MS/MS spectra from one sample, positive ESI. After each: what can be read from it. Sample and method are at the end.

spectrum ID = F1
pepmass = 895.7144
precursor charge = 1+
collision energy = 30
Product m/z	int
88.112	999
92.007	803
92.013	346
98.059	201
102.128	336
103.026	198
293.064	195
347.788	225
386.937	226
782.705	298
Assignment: Ion formula C55H100KO6+; adduct and structure open. Another ion of the same compound would help confirm this. Some main peaks are unassigned, so the spectrum may be mixed. It comes off at 1523 s.

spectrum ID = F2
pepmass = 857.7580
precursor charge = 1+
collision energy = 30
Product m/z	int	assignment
67.054	846	C5H7+
68.000	294
69.070	842	C5H9+
81.070	916	C6H9+
83.085	814	C6H11+
85.101	301	C6H13+
92.007	541
93.069	276	C7H9+
95.085	926	C7H11+
97.101	607	C7H13+
109.101	754	C8H13+
121.101	914	C9H13+
149.132	498	C11H17+
326.920	318
575.496	999
Assignment: Tentative composition C55H101O6+. A better scan would help confirm this. It comes off at 1524 s.

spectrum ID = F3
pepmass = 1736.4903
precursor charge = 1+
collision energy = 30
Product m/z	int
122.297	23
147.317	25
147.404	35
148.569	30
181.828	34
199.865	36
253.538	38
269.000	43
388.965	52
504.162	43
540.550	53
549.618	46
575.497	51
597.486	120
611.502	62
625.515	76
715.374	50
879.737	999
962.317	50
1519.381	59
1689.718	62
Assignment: Ion formula C110H200NaO12+; adduct and structure open. Another ion of the same compound would help confirm this. Some main peaks are unassigned, so the spectrum may be mixed. It comes off at 1525 s.

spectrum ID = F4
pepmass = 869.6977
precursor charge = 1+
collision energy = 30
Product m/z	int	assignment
65.078	166
71.085	999	C5H11+
85.101	813	C6H13+
92.008	539
214.963	176
224.882	205
298.242	188
694.748	219
697.706	199	C45H93O4+
702.263	212
Assignment: Tentative composition C53H98KO6+. It comes off at 1526 s.

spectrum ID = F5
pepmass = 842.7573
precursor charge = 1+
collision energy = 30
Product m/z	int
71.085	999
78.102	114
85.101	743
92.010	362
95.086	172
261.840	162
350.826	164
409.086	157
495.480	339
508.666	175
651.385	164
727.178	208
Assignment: Fragments with one fitting formula: 95.086 C7H11+, 85.101 C6H13+, 71.085 C5H11+. It comes off at 1526 s.

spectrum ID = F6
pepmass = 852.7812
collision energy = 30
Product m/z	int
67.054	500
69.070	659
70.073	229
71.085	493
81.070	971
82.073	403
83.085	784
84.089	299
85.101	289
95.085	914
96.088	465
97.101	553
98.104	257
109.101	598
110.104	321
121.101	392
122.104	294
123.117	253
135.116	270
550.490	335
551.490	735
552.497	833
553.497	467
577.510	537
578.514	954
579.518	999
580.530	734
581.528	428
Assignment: Fragments with one fitting formula: 135.116 C10H15+, 123.117 C9H15+, 121.101 C9H13+, 109.101 C8H13+, 97.101 C7H13+, 95.085 C7H11+, 85.101 C6H13+, 83.085 C6H11+, 81.070 C6H9+, 71.085 C5H11+, 69.070 C5H9+, 67.054 C5H7+. It comes off at 1527 s.

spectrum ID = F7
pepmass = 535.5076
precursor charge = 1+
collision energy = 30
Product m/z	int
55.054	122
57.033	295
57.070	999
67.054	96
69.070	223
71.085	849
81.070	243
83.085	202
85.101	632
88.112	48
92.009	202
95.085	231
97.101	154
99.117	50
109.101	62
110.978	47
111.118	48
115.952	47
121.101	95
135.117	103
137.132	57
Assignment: Formula candidates: C35H67O3+ (score 0.85, explains 87%). If C35H67O3+: peaks explained: 137.132 C10H17+, 135.117 C10H15+, 121.101 C9H13+, 111.118 C8H15+, 109.101 C8H13+, 99.117 C7H15+, 97.101 C7H13+, 95.085 C7H11+, 85.101 C6H13+, 83.085 C6H11+, 81.070 C6H9+, 71.085 C5H11+, 69.070 C5H9+, 67.054 C5H7+, 57.070 C4H9+, 57.033 C3H5O+, 55.054 C4H7+. It comes off at 1529 s.

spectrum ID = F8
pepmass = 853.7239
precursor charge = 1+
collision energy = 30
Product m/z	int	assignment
67.054	76	C5H7+
69.070	140	C5H9+
71.085	81	C5H11+
81.070	195	C6H9+
83.085	213	C6H11+
85.101	88	C6H13+
92.006	39
92.012	54
93.070	46	C7H9+
94.859	44
95.085	239	C7H11+
97.101	106	C7H13+
109.101	158	C8H13+
111.117	49	C8H15+
121.102	99	C9H13+
123.117	61	C9H15+
135.117	51	C10H15+
149.133	32	C11H17+
549.489	190
563.507	39
571.467	166	C35H64NaO4+
575.501	145
577.515	199	C35H70NaO4+
580.521	34
585.483	32	C36H66NaO4+
597.484	216	C37H66NaO4+
599.498	191	C37H68NaO4+
853.719	999	C53H98NaO6+ (precursor)
Assignment: Tentative composition C53H98NaO6+. It comes off at 1529 s.

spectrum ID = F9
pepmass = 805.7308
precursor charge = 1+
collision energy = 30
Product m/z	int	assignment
57.070	695	C4H9+
67.054	272	C5H7+
69.070	443	C5H9+
71.086	619	C5H11+
81.070	667	C6H9+
83.085	486	C6H11+
85.101	542	C6H13+
92.008	852
95.085	758	C7H11+
97.101	477	C7H13+
109.101	479	C8H13+
121.101	171	C9H13+
123.116	180	C9H15+
124.127	112
135.116	392	C10H15+
137.131	156	C10H17+
389.416	124
481.745	121
549.488	999	C35H65O4+
551.500	304
557.524	160
563.501	271	C36H67O4+
577.516	160	C37H69O4+
Assignment: Tentative composition C51H97O6+. It comes off at 1530 s.

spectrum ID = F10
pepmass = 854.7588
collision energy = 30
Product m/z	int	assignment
67.054	223	C5H7+
69.070	299	C5H9+
71.085	999	C5H11+
79.054	118	C6H7+
81.070	309	C6H9+
83.085	291	C6H11+
85.101	774	C6H13+
93.070	148	C7H9+
95.085	389	C7H11+
97.101	178	C7H13+
109.101	257	C8H13+
111.117	134	C8H15+
121.101	163	C9H13+
123.117	140	C9H15+
135.116	203	C10H15+
311.260	129	C22H33N+•
509.491	427	C33H65O3+
549.490	150	C38H63NO+•
550.494	161
571.471	114	C37H63O4+
572.474	218
576.509	166	C37H68O4+•
577.517	94	C37H69O4+
578.519	154
597.484	189	C39H65O4+
598.488	240
599.500	116	C39H67O4+
600.503	243
Assignment: Tentative composition C55H100NO5+. The spectrum may be mixed. It comes off at 1531 s.

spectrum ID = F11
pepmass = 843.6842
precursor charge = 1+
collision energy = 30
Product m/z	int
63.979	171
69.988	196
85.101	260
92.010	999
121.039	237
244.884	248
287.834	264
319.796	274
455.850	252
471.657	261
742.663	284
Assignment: Tentative composition C51H96KO6+. Another ion of the same compound would help confirm this. Some main peaks are unassigned, so the spectrum may be mixed. It comes off at 1531 s.

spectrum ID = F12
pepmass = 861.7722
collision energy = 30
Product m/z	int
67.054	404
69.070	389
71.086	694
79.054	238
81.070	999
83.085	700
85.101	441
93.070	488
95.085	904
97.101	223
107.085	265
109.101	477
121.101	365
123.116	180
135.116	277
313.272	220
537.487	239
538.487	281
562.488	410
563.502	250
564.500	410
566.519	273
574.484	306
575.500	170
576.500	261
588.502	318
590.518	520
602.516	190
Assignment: Tentative composition C54H102NO6+. It comes off at 1531 s.

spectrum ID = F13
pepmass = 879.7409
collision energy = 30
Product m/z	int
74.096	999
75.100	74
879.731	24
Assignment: Ion formula C55H100NaO6+; adduct and structure open. A better scan would help confirm this. Some main peaks are unassigned, so the spectrum may be mixed. The spectrum may be mixed. It comes off at 1535 s.

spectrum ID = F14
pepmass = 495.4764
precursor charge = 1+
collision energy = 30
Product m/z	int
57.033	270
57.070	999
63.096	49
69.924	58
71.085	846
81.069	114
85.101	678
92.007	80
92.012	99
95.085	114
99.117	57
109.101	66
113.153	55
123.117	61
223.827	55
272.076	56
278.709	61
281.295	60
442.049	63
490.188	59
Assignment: Formula candidates: C32H63O3+ (score 0.86, explains 63%). If right, neutral C32H62O3, [M+H]+. If C32H63O3+: assigned ions: 123.117 C9H15+, 109.101 C8H13+, 99.117 C7H15+, 95.085 C7H11+, 85.101 C6H13+, 81.069 C6H9+, 71.085 C5H11+, 57.070 C4H9+, 57.033 C3H5O+. It comes off at 1538 s.

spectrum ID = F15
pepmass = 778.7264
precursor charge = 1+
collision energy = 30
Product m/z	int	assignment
55.054	98	C4H7+
57.070	316	C4H9+
67.054	219	C5H7+
69.070	278	C5H9+
71.085	314	C5H11+
79.054	51	C6H7+
81.070	332	C6H9+
83.085	255	C6H11+
85.101	139	C6H13+
93.070	70	C7H9+
95.085	396	C7H11+
97.101	260	C7H13+
109.101	210	C8H13+
111.117	103	C8H15+
121.101	132	C9H13+
123.117	185	C9H15+
135.117	192	C10H15+
137.133	78	C10H17+
149.132	98	C11H17+
226.252	60	C15H32N+
237.222	76	C16H29O+
240.268	191	C16H34N+
482.558	56
507.444	57
521.456	999	C33H61O4+
535.473	265
549.484	52
696.854	57
Assignment: C49H96NO5+; most likely C49H92O5 as [M+NH4]+. No structure assigned. Class: Glycerolipids. It comes off at 1539 s.

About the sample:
Organism: Mus musculus
Mass spectrometer: Thermo Q Exactive Orbitrap
Time: 96 h
Genotype: wild type
Material: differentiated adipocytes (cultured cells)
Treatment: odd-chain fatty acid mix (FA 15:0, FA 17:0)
Strain: 3T3-L1
Dose: 100 uM
Project: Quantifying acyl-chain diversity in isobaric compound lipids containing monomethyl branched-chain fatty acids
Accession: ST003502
